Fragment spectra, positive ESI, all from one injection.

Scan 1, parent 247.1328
229.1432/100%
147.1169/79% C11H15+
165.1274/46% C11H17O+
193.1225/23% C12H17O2+
175.1119/21% C12H15O+
81.0705/14% C6H9+
123.1171/13% C9H15+
211.1329/13%
95.0860/11% C7H11+
157.1013/10% C12H13+
105.0703/8% C8H9+
107.0859/8% C8H11+
121.1014/8% C9H13+
119.0858/7% C9H11+
Assignment: Tentative composition C15H19O3+. Elutes at 667 s.

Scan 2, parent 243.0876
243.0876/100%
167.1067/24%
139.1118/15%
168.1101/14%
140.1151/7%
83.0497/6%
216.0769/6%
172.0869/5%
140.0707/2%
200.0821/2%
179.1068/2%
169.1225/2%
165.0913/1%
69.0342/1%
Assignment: Composition C12H11N4O2+; not identified further. Possibly formed in the source. Elutes at 668 s.

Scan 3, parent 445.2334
250.1438/100% C14H20NO3+
267.1703/75% C14H23N2O3+
72.0815/37% C4H10N+
137.0598/26% C8H9O2+
179.0705/9% C10H11O3+
249.1601/3%
Assignment: [M+H]+ of C24H32N2O6; best candidate, uncertain: JBIR-94, COc1cc(CCC(=O)NCCCCNC(=O)CCc2ccc(O)c(OC)c2)ccc1O. Class: Phenols. Elutes at 668 s.
Chance of each structure for C24H32N2O6 [M+H]+: JBIR-94, COc1cc(CCC(=O)NCCCCNC(=O)CCc2ccc(O)c(OC)c2)ccc1O 70% | none of these 30%

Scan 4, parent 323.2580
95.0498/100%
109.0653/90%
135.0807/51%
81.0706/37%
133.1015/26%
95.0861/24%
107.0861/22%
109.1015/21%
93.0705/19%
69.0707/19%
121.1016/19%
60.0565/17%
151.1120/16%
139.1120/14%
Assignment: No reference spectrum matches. No formula scored well. Small ions: 133.1015 C10H13+, 121.1016 C9H13+, 109.1015 C8H13+, 109.0653 C7H9O+, 107.0861 C8H11+, 95.0861 C7H11+, 95.0498 C6H7O+, 93.0705 C7H9+, 81.0706 C6H9+, 69.0707 C5H9+. Elutes at 668 s.

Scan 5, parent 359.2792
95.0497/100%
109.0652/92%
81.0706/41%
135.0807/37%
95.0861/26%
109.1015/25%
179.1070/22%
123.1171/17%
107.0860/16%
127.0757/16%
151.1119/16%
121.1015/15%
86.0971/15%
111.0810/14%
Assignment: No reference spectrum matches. No formula scored well. Small ions: 123.1171 C9H15+, 121.1015 C9H13+, 111.0810 C7H11O+, 109.1015 C8H13+, 109.0652 C7H9O+, 107.0860 C8H11+, 95.0861 C7H11+, 95.0497 C6H7O+, 86.0971 C5H12N+, 81.0706 C6H9+. Elutes at 668 s.

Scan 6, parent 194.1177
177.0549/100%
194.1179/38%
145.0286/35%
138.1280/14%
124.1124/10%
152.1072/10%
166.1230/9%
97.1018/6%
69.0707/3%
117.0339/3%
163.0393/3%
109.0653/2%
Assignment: Tentative composition C11H16NO2+. This ion alone may not settle the call. Some main peaks are unassigned, so the spectrum may be mixed. Elutes at 669 s.

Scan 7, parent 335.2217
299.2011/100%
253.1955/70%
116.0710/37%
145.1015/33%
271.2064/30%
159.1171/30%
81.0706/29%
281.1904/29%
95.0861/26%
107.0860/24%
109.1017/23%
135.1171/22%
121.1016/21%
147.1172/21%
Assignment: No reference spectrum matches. No formula scored well. Neutral losses: 2 H2O to 299.2011, 3 H2O to 281.1904, CH2O2 + H2O to 271.2064. Small ions: 159.1171 C12H15+, 147.1172 C11H15+, 145.1015 C11H13+, 135.1171 C10H15+, 121.1016 C9H13+, 116.0710 C5H10NO2+, 109.1017 C8H13+, 107.0860 C8H11+, 95.0861 C7H11+, 81.0706 C6H9+. Elutes at 669 s.

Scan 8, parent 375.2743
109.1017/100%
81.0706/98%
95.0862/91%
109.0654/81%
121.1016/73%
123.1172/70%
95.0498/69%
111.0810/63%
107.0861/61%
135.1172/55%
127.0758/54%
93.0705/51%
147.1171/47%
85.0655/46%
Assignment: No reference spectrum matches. No formula scored well. Small ions: 147.1171 C11H15+, 135.1172 C10H15+, 123.1172 C9H15+, 121.1016 C9H13+, 111.0810 C7H11O+, 109.1017 C8H13+, 109.0654 C7H9O+, 107.0861 C8H11+, 95.0862 C7H11+, 95.0498 C6H7O+, 93.0705 C7H9+, 85.0655 C5H9O+, 81.0706 C6H9+. Elutes at 669 s.

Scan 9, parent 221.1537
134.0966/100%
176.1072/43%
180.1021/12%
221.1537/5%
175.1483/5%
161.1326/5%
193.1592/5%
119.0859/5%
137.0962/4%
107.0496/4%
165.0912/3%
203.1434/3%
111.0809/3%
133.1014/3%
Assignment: Composition C14H21O2+; not identified further. Some main peaks are unassigned, so the spectrum may be mixed. Elutes at 669 s.

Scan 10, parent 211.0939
211.0947/100% C9H16NaO4+ precursor
194.1180/74%
147.1171/64%
151.1120/58%
105.0340/52% C7H5O+
133.1015/50%
119.0860/47% C9H11+
193.1226/46%
124.0761/39%
109.1017/33% C8H13+
107.0860/32% C8H11+
175.1121/32%
123.0808/31% C8H11O+
169.0862/31% C9H13O3+
Assignment: Tentative composition C9H16NaO4+. This scan alone may not settle the call. Elutes at 670 s.

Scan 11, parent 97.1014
55.0551/100% C4H7+
69.0343/17%
69.0707/17% C5H9+
79.0550/12%
97.1017/6% C7H13+ precursor
67.0551/4%
55.0188/3%
53.0396/3%
Assignment: Composition C7H13+; not identified further. This scan alone may not settle the call. Elutes at 671 s.

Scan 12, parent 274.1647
171.1382/100% C10H19O2+
202.0866/91%
153.1277/88% C10H17O+
193.1227/62% C12H17O2+
159.0919/59%
221.1175/59% C13H17O3+
239.1279/55% C13H19O4+
217.1437/50% C11H21O4+
113.0601/48% C6H9O2+
111.0808/45% C7H11O+
111.0444/34% C6H7O2+
210.1493/33% C12H20NO2+
211.1333/30% C12H19O3+
199.1332/27% C11H19O3+
Assignment: Tentative composition C13H24NO5+. Elutes at 673 s.

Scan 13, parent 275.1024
202.0865/100% C12H12NO2+
159.0919/70% C10H11N2+
258.0892/19%
184.0762/17% C12H10NO+
193.1227/11%
239.1277/11%
130.0654/10% C9H8N+
171.1382/10%
153.1277/9%
113.0601/8% C6H9O2+
221.1176/8%
111.0809/8% C7H11O+
240.0659/7% C14H10NO3+
188.0710/7% C11H10NO2+
Assignment: Tentative composition C14H15N2O4+. Elutes at 673 s.

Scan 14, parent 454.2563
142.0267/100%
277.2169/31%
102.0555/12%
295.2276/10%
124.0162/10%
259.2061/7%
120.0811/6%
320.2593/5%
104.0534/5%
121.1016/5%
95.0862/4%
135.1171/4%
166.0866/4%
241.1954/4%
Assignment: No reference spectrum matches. No formula scored well. Small ions: 120.0811 C8H10N+, 102.0555 C4H8NO2+. Elutes at 674 s.

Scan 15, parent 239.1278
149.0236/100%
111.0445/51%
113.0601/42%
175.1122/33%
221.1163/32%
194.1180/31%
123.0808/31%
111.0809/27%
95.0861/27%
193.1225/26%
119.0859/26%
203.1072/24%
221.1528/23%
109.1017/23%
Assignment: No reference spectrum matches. No formula scored well. Neutral losses: 2 H2O to 203.1072, CH2O2 to 193.1225, CH2O2 + H2O to 175.1122. Small ions: 119.0859 C9H11+, 111.0809 C7H11O+, 111.0445 C6H7O2+, 109.1017 C8H13+, 95.0861 C7H11+. Elutes at 674 s.

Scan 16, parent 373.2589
95.0497/100% C6H7O+
109.1016/63% C8H13+
81.0706/62% C6H9+
95.0861/61% C7H11+
121.1015/58% C9H13+
107.0860/55% C8H11+
109.0653/55% C7H9O+
91.0583/50%
287.0079/46%
133.1015/46% C10H13+
73.0476/44%
301.2167/44% C20H29O2+
135.1171/38% C10H15+
93.0705/38% C7H9+
Assignment: Ion C20H37O6+, likely [M+H]+ of C20H36O6; structure open. Elutes at 674 s.

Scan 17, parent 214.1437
197.1176/100% C11H17O3+
179.1070/25% C11H15O2+
135.1171/14% C10H15+
133.1014/13% C10H13+
168.1385/11% C10H18NO+
151.1120/10% C10H15O+
107.0860/8% C8H11+
109.1016/7% C8H13+
93.0704/5% C7H9+
161.0965/4% C11H13O+
81.0706/4%
95.0861/2%
67.0551/2%
69.0707/2%
Assignment: [M+NH4]+ of C11H16O3, probably Loliolide, CC1(C)CC(O)CC2(C)OC(=O)C=C12. Elutes at 675 s.
Chance of each structure for C11H16O3 [M+NH4]+: Loliolide, CC1(C)CC(O)CC2(C)OC(=O)C=C12 74% | 8-hydroxy-5,5-dimethyl-4-oxatricyclo[5.2.1.02,6]decan-3-one, CC1(C)OC(=O)C2C3CC(O)C(C3)C21 7% | none of these 19%

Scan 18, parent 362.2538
291.1960/100% C18H27O3+
273.1855/65% C18H25O2+
97.0654/38% C6H9O+
121.1016/33% C9H13+
137.0965/26% C9H13O+
309.2067/26% C18H29O4+
107.0860/26% C8H11+
81.0706/24% C6H9+
125.0965/24% C8H13O+
95.0862/20% C7H11+
109.1017/19% C8H13+
189.1127/18% C9H17O4+
263.2013/18% C17H27O2+
123.0808/18% C8H11O+
Assignment: [M+NH4]+ of C18H32O6; a weak lead is delta14-9-PhytoF, CCC(O)C=CC(O)C1CC(O)C(CCCCCCCC(=O)O)O1 or something close to it. Elutes at 675 s.
Chance of each structure for C18H32O6 [M+NH4]+: delta14-10-PhytoF, CCC(O)C=CC1OC(C(O)CCCCCCCC(=O)O)CC1O 13% | delta14-9-PhytoF, CCC(O)C=CC(O)C1CC(O)C(CCCCCCCC(=O)O)O1 9% | delta10-13-PhytoF, CCC1OC(C(O)C=CC(O)CCCCCCCC(=O)O)CC1O 4% | FA 18:2+4O, CCC(O)C1CC(O)C(C=CC(O)CCCCCCCC(=O)O)O1 4% | none of these 70%

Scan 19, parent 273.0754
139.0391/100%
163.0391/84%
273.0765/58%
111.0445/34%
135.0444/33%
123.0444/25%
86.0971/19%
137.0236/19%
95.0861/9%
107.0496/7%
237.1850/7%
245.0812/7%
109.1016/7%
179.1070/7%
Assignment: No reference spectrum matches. No formula scored well. Small ions: 111.0445 C6H7O2+, 107.0496 C7H7O+, 95.0861 C7H11+, 86.0971 C5H12N+. Often a marker: 86.0971 (leucine or isoleucine immonium); isomers are possible. Elutes at 679 s.

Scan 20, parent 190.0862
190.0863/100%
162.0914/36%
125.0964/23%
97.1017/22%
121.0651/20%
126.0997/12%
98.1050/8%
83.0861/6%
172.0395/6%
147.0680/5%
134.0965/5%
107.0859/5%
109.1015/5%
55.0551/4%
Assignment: Composition C11H12NO2+; not identified further. This scan alone may not settle the call. Elutes at 680 s.

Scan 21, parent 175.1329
133.1014/100%
69.0707/82% C5H9+
119.0859/48%
139.1120/45% C9H15O+
81.0706/40% C6H9+
121.1015/40% C9H13+
95.0861/30% C7H11+
93.0705/28% C7H9+
111.1173/23% C8H15+
97.1017/22% C7H13+
97.0654/14% C6H9O+
105.0704/14% C8H9+
55.0552/9% C4H7+
79.0550/8% C6H7+
Assignment: Ion C9H19O3+, likely [M+H]+ of C9H18O3; structure open. Elutes at 680 s.
Chance of each structure for C9H18O3 [M+H]+: 9-Hydroxynonanoic acid, O=C(O)CCCCCCCCO 11% | Nonanoic acid, 3-hydroxy-, (S)-, CCCCCCC(O)CC(=O)O 4% | none of these 85%

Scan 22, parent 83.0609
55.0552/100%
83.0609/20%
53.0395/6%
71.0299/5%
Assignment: Ion C4H7N2+, likely [M+H]+ of C4H6N2; structure open. Elutes at 680 s.

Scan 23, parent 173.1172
71.0863/100% C5H11+
99.0810/97% C6H11O+
173.1177/86% C9H17O3+ precursor
109.1017/56% C8H13+
117.0914/48% C6H13O2+
57.0344/34% C3H5O+
127.1121/19% C8H15O+
89.0604/10% C4H9O2+
67.0551/7% C5H7+
95.0862/5% C7H11+
87.0447/5% C4H7O2+
81.0706/4% C6H9+
69.0708/4%
75.0448/4%
Assignment: Composition C9H17O3+; not identified further. This scan alone may not settle the call. Elutes at 681 s.

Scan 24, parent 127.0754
81.0706/100% C6H9+
109.0653/75% C7H9O+
109.1017/65%
127.0757/37% C7H11O2+ precursor
67.0551/25% C5H7+
69.0707/20% C5H9+
79.0550/18% C6H7+
85.0655/17% C5H9O+
71.0500/13% C4H7O+
57.0344/11% C3H5O+
109.0291/8%
99.0811/6% C6H11O+
83.0499/6% C5H7O+
81.0343/5% C5H5O+
Assignment: Ion C7H11O2+, likely [M+H]+ of C7H10O2; structure open. Elutes at 681 s.

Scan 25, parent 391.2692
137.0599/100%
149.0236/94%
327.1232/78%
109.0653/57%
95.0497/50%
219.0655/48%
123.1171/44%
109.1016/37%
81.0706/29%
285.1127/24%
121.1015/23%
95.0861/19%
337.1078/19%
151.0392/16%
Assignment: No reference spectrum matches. No formula scored well. Small ions: 123.1171 C9H15+, 121.1015 C9H13+, 109.1016 C8H13+, 109.0653 C7H9O+, 95.0861 C7H11+, 95.0497 C6H7O+, 81.0706 C6H9+. Elutes at 682 s.

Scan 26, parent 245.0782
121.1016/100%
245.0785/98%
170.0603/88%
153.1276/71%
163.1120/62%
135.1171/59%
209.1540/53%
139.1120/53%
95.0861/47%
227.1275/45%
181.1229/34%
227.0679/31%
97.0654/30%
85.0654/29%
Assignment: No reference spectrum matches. No formula scored well. Neutral losses: H2O to 227.0679. Small ions: 121.1016 C9H13+, 97.0654 C6H9O+, 95.0861 C7H11+, 85.0654 C5H9O+. Elutes at 683 s.

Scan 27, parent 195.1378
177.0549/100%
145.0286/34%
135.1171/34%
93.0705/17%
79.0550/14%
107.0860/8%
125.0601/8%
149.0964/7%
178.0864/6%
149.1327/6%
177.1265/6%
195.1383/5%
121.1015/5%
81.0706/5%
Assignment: Composition C12H19O2+; not identified further. Some main peaks are unassigned, so the spectrum may be mixed. Elutes at 683 s.

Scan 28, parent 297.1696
109.0653/100% C7H9O+
87.0447/68% C4H7O2+
115.0394/42% C5H7O3+
165.1277/32% C11H17O+
261.1505/24% C16H21O3+
193.0849/18%
223.0952/17%
279.1626/16%
233.1538/16% C15H21O2+
95.0861/16% C7H11+
123.0809/16% C8H11O+
165.0913/15% C10H13O2+
237.0919/15%
81.0706/13% C6H9+
Assignment: Tentative composition C16H25O5+. This scan alone may not settle the call. Elutes at 688 s.

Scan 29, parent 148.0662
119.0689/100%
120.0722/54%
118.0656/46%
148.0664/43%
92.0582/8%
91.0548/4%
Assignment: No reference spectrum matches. No formula scored well. Neutral losses: CO to 120.0722. Elutes at 688 s.

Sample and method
Source: Mus musculus
Instrument: Q-Exactive
Study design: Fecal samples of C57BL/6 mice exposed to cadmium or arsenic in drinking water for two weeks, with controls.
Method: nanoLC Q-Exactive positive DDA
Material: feces
Time: 2 weeks exposure
Strain: C57BL/6
Medium: drinking water
Study: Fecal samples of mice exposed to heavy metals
